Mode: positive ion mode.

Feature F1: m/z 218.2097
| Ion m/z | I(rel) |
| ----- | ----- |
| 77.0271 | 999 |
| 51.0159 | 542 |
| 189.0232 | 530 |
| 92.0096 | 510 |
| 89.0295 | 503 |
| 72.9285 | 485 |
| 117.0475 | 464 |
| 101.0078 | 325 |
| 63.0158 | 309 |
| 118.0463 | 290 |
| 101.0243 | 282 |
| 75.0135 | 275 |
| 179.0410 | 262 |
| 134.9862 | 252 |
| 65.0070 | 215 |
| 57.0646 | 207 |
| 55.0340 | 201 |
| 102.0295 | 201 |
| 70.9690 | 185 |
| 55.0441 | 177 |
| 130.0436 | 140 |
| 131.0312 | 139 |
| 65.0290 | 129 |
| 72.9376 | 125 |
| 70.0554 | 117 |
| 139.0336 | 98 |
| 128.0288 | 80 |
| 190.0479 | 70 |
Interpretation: Tentative composition C12H28NO2+. This scan alone may not settle the call. Some main peaks are unassigned, so the spectrum may be mixed. Retention time: 1.4 min.

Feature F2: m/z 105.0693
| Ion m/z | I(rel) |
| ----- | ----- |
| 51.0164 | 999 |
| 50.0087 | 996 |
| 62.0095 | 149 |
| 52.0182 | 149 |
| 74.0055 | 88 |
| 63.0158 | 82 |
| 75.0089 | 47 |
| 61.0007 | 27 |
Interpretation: Composition C8H9+; not identified further. Some main peaks are unassigned, so the spectrum may be mixed. Retention time: 1.4 min.

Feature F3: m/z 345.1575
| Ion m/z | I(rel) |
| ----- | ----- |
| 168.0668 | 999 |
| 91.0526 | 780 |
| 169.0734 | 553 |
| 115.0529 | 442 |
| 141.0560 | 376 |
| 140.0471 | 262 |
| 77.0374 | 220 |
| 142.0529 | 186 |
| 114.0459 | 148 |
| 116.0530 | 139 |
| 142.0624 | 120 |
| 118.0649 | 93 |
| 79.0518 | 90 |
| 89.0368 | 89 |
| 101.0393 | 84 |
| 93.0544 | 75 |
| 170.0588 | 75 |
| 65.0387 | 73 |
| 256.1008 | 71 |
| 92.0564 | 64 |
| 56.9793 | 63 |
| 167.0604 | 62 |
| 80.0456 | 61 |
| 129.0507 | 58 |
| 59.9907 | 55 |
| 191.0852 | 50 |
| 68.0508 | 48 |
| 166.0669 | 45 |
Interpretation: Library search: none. Formula: undetermined. Fragments with one fitting formula: 118.0649 C8H8N+, 93.0544 C3H9O3+, 65.0387 C5H5+. Retention time: 1.5 min.

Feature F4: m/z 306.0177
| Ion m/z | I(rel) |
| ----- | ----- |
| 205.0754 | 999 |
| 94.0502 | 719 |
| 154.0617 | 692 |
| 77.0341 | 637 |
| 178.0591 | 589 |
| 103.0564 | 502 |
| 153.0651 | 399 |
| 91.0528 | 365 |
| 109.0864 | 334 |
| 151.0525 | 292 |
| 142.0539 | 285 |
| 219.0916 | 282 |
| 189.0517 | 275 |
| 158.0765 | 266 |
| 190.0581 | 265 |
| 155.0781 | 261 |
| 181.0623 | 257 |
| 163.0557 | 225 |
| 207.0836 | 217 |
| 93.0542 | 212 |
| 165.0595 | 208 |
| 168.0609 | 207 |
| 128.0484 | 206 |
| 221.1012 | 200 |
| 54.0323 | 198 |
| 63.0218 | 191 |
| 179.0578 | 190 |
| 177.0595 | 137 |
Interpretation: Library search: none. Formula: undetermined. Fragments with one fitting formula: 93.0542 C3H9O3+, 54.0323 C3H4N+. Retention time: 1.5 min.

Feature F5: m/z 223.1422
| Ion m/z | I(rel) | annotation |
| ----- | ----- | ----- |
| 55.0542 | 999 | C4H7+ |
| 154.0607 | 665 |  |
| 127.0546 | 353 | C10H7+ |
| 115.0527 | 339 | C9H7+ |
| 80.0479 | 320 | C5H6N+ |
| 128.0477 | 304 | C9H6N+ |
| 140.0449 | 298 |  |
| 54.0338 | 289 | C3H4N+ |
| 82.0636 | 231 | C5H8N+ |
| 128.0592 | 225 |  |
| 65.0364 | 172 |  |
| 75.0218 | 141 |  |
| 90.0459 | 139 |  |
| 153.0656 | 139 | C7H9N2O2+ |
| 96.0421 | 138 |  |
| 53.0381 | 135 | C4H5+ |
| 101.0382 | 133 | C8H5+ |
| 93.0408 | 128 |  |
| 78.0295 | 125 |  |
| 102.0452 | 112 |  |
| 152.0562 | 107 |  |
| 155.0626 | 105 |  |
| 76.0291 | 97 |  |
| 57.0292 | 95 |  |
| 104.0504 | 93 | C7H6N+ |
| 113.0326 | 91 | C4H5N2O2+ |
| 89.0211 | 86 |  |
| 90.0294 | 83 |  |
Interpretation: Tentative composition C12H19N2O2+. This scan alone may not settle the call. Retention time: 1.4 min.

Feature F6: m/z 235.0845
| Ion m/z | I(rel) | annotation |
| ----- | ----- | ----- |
| 205.0713 | 999 |  |
| 151.0528 | 710 | C12H7+ |
| 178.0612 | 624 |  |
| 152.0551 | 413 |  |
| 206.0847 | 390 |  |
| 91.0541 | 354 | C7H7+ |
| 65.0370 | 353 | C5H5+ |
| 115.0511 | 265 |  |
| 89.0367 | 261 | C7H5+ |
| 51.0214 | 237 | C4H3+ |
| 129.0575 | 225 |  |
| 150.0495 | 222 |  |
| 80.0494 | 219 | C5H6N+ |
| 75.0241 | 181 |  |
| 177.0518 | 166 |  |
| 53.0369 | 150 | C4H5+ |
| 113.0382 | 142 | C9H5+ |
| 62.0158 | 125 |  |
| 121.0741 | 110 |  |
| 179.0674 | 109 |  |
| 203.0490 | 107 |  |
| 103.0515 | 102 |  |
| 217.0734 | 101 | C15H9N2+ |
| 128.0471 | 98 |  |
| 123.0261 | 97 |  |
| 167.0725 | 97 |  |
| 127.0552 | 93 | C10H7+ |
| 119.0585 | 92 | C7H7N2+ |
Interpretation: Ion C15H11N2O+, likely [M+H]+ of C15H10N2O; structure open. Retention time: 1.4 min.

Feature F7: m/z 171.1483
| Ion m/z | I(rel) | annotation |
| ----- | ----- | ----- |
| 77.0367 | 999 | C6H5+ |
| 51.0230 | 969 | C4H3+ |
| 55.0529 | 489 | C4H7+ |
| 64.0266 | 315 |  |
| 62.0151 | 304 |  |
| 89.0379 | 211 | C7H5+ |
| 63.0220 | 181 | C5H3+ |
| 56.0591 | 172 |  |
| 68.9918 | 55 |  |
Interpretation: Ion C9H19N2O+, likely [M+H]+ of C9H18N2O; structure open. Retention time: 1.5 min.

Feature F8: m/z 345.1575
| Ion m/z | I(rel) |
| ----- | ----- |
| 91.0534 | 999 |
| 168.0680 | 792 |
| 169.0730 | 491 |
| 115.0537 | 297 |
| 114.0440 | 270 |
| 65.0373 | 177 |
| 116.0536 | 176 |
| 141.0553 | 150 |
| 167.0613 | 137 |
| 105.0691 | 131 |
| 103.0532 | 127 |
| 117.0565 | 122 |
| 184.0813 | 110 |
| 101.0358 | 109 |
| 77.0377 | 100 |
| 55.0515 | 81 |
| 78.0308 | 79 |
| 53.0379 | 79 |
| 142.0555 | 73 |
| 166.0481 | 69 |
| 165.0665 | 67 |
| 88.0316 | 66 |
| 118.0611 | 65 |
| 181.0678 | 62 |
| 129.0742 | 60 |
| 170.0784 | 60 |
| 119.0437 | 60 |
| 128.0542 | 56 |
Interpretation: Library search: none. Formula: undetermined. Retention time: 1.5 min.

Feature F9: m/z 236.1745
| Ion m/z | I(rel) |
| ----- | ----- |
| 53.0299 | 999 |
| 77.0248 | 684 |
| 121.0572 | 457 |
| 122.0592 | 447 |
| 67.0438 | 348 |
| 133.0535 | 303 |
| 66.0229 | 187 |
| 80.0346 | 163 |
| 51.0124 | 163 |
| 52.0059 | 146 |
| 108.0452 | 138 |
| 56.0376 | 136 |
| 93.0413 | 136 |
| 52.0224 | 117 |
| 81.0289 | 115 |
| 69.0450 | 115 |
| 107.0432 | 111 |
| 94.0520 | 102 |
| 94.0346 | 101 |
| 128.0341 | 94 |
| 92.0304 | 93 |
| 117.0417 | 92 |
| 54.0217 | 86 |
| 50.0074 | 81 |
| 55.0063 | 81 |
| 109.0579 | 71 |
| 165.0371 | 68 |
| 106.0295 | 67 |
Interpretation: Tentative composition C13H22N3O+. This scan alone may not settle the call. Some main peaks are unassigned, so the spectrum may be mixed. Retention time: 1.3 min.

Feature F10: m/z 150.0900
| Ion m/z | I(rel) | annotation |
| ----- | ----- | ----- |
| 53.0375 | 999 | C4H5+ |
| 77.0357 | 457 |  |
| 65.0366 | 349 |  |
| 51.0227 | 282 | C4H3+ |
| 50.0135 | 148 |  |
| 94.0625 | 143 |  |
| 54.0399 | 139 |  |
| 65.0245 | 134 |  |
| 78.0338 | 110 | C5H4N+ |
| 67.0511 | 38 |  |
Interpretation: Ion C9H12NO+, likely [M+H]+ of C9H11NO; structure open. Retention time: 1.5 min.
Ranked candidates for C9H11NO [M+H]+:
- 0.16 5-acetyl-2,3-dihydro-1H-pyrrolizine, CC(=O)c1ccc2n1CCC2
- 0.12 4-(Dimethylamino)benzaldehyde, CN(C)c1ccc(C=O)cc1
- 0.72 none of these

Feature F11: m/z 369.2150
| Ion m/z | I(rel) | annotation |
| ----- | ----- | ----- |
| 207.0908 | 999 | C14H11N2+ |
| 180.0781 | 885 |  |
| 105.0558 | 720 | C4H9O3+ |
| 133.0486 | 617 |  |
| 166.0621 | 546 |  |
| 206.0840 | 529 |  |
| 167.0704 | 501 | C9H11O3+ |
| 219.0889 | 493 |  |
| 131.0589 | 481 | C8H7N2+ |
| 92.0479 | 462 | C6H6N+ |
| 65.0372 | 449 | C5H5+ |
| 235.0841 | 400 |  |
| 57.0689 | 382 | C4H9+ |
| 181.0812 | 375 |  |
| 182.0788 | 371 | C9H12NO3+ |
| 117.0616 | 366 |  |
| 208.0984 | 349 |  |
| 142.0514 | 337 |  |
| 183.0892 | 325 |  |
| 158.0555 | 315 |  |
| 221.1034 | 313 |  |
| 91.0543 | 302 | C7H7+ |
| 130.0632 | 297 | C9H8N+ |
| 168.0743 | 289 |  |
| 106.0612 | 281 |  |
| 128.0516 | 264 |  |
| 116.0459 | 252 |  |
| 120.0424 | 217 | C7H6NO+ |
Interpretation: Ion C22H29N2O3+, likely [M+H]+ of C22H28N2O3; structure open. This scan alone may not settle the call. Retention time: 1.4 min.

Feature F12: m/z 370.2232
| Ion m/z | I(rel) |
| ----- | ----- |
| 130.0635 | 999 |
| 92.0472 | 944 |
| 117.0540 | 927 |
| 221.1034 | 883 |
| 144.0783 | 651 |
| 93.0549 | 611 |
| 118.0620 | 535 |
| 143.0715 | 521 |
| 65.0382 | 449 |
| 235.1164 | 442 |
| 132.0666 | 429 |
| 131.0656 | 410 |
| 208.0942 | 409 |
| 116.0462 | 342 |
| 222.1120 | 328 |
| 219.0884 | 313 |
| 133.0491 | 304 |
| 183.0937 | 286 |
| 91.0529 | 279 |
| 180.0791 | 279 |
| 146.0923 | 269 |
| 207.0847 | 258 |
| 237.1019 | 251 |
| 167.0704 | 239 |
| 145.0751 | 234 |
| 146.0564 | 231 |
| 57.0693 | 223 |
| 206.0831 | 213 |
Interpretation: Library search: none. Candidate ion formulas, none certain: C19H32NO6+ 0.22. Fragments with one fitting formula: 117.0540 C5H9O3+, 57.0693 C4H9+. Retention time: 1.5 min.

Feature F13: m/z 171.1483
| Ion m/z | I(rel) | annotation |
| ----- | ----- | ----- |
| 77.0386 | 999 | C6H5+ |
| 51.0214 | 774 | C4H3+ |
| 115.0544 | 451 |  |
| 63.0173 | 424 |  |
| 56.0148 | 147 |  |
| 78.0429 | 119 |  |
| 89.0352 | 117 |  |
| 68.9776 | 102 |  |
| 55.0534 | 83 | C4H7+ |
| 86.0107 | 68 |  |
| 65.0362 | 54 |  |
| 62.0133 | 26 |  |
Interpretation: Ion C9H19N2O+, likely [M+H]+ of C9H18N2O; structure open. Retention time: 1.6 min.

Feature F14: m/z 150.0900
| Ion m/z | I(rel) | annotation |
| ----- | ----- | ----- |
| 51.0221 | 999 | C4H3+ |
| 53.0391 | 726 | C4H5+ |
| 50.0149 | 516 |  |
| 52.0238 | 443 |  |
| 78.0364 | 267 |  |
| 66.0300 | 234 |  |
| 92.0455 | 144 |  |
| 63.0195 | 141 |  |
| 61.0047 | 133 |  |
| 81.0544 | 131 |  |
| 62.0160 | 104 |  |
| 65.0389 | 90 | C5H5+ |
| 55.9324 | 78 |  |
Interpretation: Tentative composition C9H12NO+. Retention time: 1.5 min.

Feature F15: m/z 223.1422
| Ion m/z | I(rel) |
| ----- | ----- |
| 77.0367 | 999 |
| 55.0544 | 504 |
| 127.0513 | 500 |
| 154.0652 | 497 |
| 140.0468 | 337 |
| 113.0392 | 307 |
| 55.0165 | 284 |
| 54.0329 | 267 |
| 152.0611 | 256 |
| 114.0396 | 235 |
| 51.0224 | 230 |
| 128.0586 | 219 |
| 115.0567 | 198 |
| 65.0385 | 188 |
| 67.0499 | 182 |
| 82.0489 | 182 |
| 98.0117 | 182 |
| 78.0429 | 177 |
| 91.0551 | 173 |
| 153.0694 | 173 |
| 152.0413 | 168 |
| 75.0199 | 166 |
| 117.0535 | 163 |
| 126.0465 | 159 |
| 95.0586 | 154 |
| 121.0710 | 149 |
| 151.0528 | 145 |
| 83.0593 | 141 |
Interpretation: Tentative composition C12H19N2O2+. This scan alone may not settle the call. Some main peaks are unassigned, so the spectrum may be mixed. Retention time: 1.5 min.

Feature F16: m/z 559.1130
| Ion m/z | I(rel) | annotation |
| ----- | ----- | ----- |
| 85.0267 | 999 |  |
| 112.0719 | 768 |  |
| 83.0480 | 639 | C5H7O+ |
| 169.0628 | 635 |  |
| 248.0906 | 546 |  |
| 171.0795 | 439 |  |
| 77.0416 | 429 | C3H9S+ |
| 329.0866 | 427 |  |
| 55.0504 | 421 |  |
| 174.0275 | 405 |  |
| 291.0271 | 395 |  |
| 211.0815 | 394 |  |
| 171.0943 | 385 |  |
| 222.0995 | 377 |  |
| 283.0268 | 368 |  |
| 111.0386 | 361 |  |
| 235.0796 | 356 |  |
| 337.1600 | 352 |  |
| 294.0731 | 348 |  |
| 95.0281 | 327 |  |
| 70.0629 | 323 |  |
| 236.1077 | 322 |  |
| 108.0368 | 318 |  |
| 259.1428 | 310 |  |
| 186.0237 | 293 | C4H9FNO4S+ |
| 155.1077 | 290 | C9H15O2+ |
| 217.0576 | 279 |  |
| 154.0642 | 271 |  |
Interpretation: Tentatively Cevoglitazar, Cc1oc(-c2ccc(C(F)(F)F)cc2)nc1COc1ccc(S(=O)(=O)N2c3ccccc3CC2C(=O)O)cc1 (C27H21F3N2O6S, [M+H]+). This scan alone may not settle the call. Retention time: 1.4 min.
Ranked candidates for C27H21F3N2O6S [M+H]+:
- 0.50 Cevoglitazar, Cc1oc(-c2ccc(C(F)(F)F)cc2)nc1COc1ccc(S(=O)(=O)N2c3ccccc3CC2C(=O)O)cc1
- 0.04 Cc1oc(-c2ccc(C(F)(F)F)cc2)nc1COc1ccccc1S(=O)(=O)N1c2ccccc2CC1C(=O)O
- 0.03 Cc1oc(-c2ccc(C(F)(F)F)cc2)nc1COc1ccc(S(=O)(=O)N2CC(C(=O)O)c3ccccc32)cc1
- 0.43 none of these

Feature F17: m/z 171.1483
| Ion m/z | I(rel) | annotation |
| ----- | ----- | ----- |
| 55.0539 | 999 | C4H7+ |
| 56.0128 | 362 | C2H2NO+ |
| 74.0127 | 235 |  |
| 76.0313 | 217 |  |
| 115.0526 | 199 |  |
| 77.0361 | 175 |  |
| 63.0229 | 175 | C5H3+ |
| 89.0379 | 169 | C7H5+ |
| 65.0363 | 167 |  |
| 72.0390 | 152 |  |
| 60.9950 | 112 |  |
| 67.0522 | 110 |  |
| 51.0204 | 94 |  |
| 139.0533 | 86 |  |
| 90.0427 | 69 |  |
| 56.0585 | 65 |  |
| 128.0548 | 46 |  |
Interpretation: Ion C9H19N2O+, likely [M+H]+ of C9H18N2O; structure open. This scan alone may not settle the call. Retention time: 1.5 min.

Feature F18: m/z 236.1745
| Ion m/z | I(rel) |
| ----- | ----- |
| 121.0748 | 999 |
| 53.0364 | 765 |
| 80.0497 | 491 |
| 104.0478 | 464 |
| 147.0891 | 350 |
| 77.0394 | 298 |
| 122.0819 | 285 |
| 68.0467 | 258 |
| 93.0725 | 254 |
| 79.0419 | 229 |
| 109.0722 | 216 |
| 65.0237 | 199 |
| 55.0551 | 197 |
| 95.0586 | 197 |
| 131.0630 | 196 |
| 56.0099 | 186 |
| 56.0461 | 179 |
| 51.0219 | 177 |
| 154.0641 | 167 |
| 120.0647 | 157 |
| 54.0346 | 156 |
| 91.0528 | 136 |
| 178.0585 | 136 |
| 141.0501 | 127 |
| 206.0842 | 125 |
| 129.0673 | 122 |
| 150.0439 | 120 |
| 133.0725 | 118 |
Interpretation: Tentative composition C13H22N3O+. This scan alone may not settle the call. Some main peaks are unassigned, so the spectrum may be mixed. Retention time: 1.4 min.

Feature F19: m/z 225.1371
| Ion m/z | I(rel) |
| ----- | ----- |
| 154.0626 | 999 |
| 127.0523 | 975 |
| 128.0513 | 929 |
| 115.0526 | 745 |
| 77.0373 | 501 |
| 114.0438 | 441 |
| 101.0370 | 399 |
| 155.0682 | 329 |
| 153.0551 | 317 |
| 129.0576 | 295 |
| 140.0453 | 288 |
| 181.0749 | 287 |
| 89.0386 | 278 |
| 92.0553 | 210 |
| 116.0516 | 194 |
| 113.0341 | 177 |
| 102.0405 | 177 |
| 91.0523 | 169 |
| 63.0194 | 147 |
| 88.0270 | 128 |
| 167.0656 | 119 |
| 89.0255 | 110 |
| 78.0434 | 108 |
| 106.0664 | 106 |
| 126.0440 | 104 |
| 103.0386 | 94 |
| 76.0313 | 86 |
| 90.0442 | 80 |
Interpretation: Composition C15H17N2+; not identified further. This scan alone may not settle the call. Some main peaks are unassigned, so the spectrum may be mixed. Retention time: 1.4 min.

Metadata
Sample origin: Antarctic bacteria
Acquired on: Agilent QTOF
Run details: medium: YES
Data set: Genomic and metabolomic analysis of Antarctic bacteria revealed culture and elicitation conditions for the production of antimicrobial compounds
